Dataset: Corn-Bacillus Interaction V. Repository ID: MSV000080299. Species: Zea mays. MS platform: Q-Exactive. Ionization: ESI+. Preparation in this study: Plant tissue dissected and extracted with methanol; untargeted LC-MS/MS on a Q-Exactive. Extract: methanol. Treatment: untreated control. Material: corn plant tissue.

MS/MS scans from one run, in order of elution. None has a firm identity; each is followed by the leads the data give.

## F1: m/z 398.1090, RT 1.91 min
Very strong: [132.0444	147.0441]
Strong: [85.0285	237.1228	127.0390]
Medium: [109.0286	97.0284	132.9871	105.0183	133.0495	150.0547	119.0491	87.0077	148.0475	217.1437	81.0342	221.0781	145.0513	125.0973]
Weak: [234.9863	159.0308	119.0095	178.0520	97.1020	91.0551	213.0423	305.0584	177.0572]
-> Likely formula C17H19NO10 ([M+H]+, ion C17H20NO10+). This scan alone may not settle the call.
Peak assignments: 81.0342 C5H5O+; 85.0285 C4H5O2+; 87.0077 C3H3O3+; 97.0284 C5H5O2+; 105.0183 C3H5O4+; 109.0286 C6H5O2+; 119.0491 C8H7O+; 127.0390 C6H7O3+; 132.0444 C8H6NO+; 147.0441 C9H7O2+; 150.0547 C8H8NO2+
Ranked candidates for C17H19NO10 [M+H]+: 0.16 O=C(O)CC(=O)OCC1OC(OC2C(O)=Nc3ccccc32)C(O)C(O)C1O (in silico); 0.84 not listed

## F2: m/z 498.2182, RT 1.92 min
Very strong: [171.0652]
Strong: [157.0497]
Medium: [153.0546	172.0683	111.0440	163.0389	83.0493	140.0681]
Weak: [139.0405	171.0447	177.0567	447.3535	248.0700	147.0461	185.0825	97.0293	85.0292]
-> Likely formula C20H32O13 ([M+NH4]+, ion C20H36NO13+).
Peak assignments: 83.0493 C5H7O+; 111.0440 C6H7O2+; 153.0546 C8H9O3+; 157.0497 C7H9O4+; 163.0389 C9H7O3+; 171.0652 C8H11O4+

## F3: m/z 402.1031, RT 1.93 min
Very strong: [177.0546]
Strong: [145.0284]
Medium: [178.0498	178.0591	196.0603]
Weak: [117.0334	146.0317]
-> Likely formula C16H16O11 ([M+NH4]+, ion C16H20NO11+).
Peak assignments: 145.0284 C9H5O2+; 177.0546 C10H9O3+; 178.0498 C9H8NO3+; 196.0603 C9H10NO4+
Ranked candidates for C16H16O11 [M+NH4]+: 0.30 2-Feruloylhydroxycitric acid, COc1cc(C=CC(=O)OC(C(=O)O)C(O)(CC(=O)O)C(=O)O)ccc1O; 0.70 not listed

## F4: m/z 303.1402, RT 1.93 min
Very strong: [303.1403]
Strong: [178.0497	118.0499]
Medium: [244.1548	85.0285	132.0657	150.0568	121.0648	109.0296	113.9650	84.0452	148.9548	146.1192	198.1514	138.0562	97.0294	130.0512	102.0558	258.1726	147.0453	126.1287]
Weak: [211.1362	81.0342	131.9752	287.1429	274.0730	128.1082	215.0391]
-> By mass alone: 126.1287 C8H16N+, 102.0558 C4H8NO2+, 97.0294 C5H5O2+, 85.0285 C4H5O2+, 84.0452 C4H6NO+, 81.0342 C5H5O+.

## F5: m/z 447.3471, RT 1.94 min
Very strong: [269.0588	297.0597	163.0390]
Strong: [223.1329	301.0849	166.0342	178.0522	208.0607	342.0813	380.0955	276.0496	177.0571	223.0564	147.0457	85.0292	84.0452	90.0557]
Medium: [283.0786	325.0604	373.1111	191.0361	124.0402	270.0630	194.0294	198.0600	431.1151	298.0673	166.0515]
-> Ion formula probably C28H47O4+. This scan alone may not settle the call. Some main peaks are unassigned, so the spectrum may be mixed.

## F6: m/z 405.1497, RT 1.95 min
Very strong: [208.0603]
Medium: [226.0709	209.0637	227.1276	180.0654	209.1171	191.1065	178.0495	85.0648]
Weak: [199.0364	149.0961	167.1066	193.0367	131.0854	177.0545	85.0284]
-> Ion formula probably C16H25N2O10+.
Peak assignments: 85.0648 C5H9O+; 178.0495 C9H8NO3+; 180.0654 C9H10NO3+; 191.1065 C12H15O2+; 208.0603 C10H10NO4+; 209.1171 C12H17O3+; 226.0709 C10H12NO5+; 227.1276 C12H19O4+
Ranked candidates for C16H21NO10 [M+NH4]+: 0.38 COc1ccc2c(c1OC)OC(OC1OC(CO)C(O)C(O)C1O)C(=O)N2; 0.05 CON1C(=O)C(OC2OC(CO)C(O)C(O)C2O)Oc2cc(CO)ccc21; 0.57 not listed

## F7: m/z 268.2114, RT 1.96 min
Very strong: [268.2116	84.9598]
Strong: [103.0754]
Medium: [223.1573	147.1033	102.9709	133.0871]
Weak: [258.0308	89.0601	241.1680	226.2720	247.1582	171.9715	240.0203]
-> Ion formula probably C12H30NO5+. This scan alone may not settle the call.

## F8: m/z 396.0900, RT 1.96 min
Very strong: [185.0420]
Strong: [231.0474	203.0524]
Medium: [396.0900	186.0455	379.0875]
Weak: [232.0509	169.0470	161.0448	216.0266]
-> Likely DIMBOA + O-Hex, COc1ccc2c(c1)OC(OC1OC(CO)C(O)C(O)C1O)C(=O)N2O or a close isomer (C15H19NO10, [M+Na]+).
Peak assignments: 185.0420 C6H10NaO5+; 203.0524 C6H12NaO6+; 231.0474 C7H12NaO7+; 396.0900 C15H19NNaO10+ (precursor)
Ranked candidates for C15H19NO10 [M+Na]+: 0.86 DIMBOA + O-Hex, COc1ccc2c(c1)OC(OC1OC(CO)C(O)C(O)C1O)C(=O)N2O; 0.14 not listed
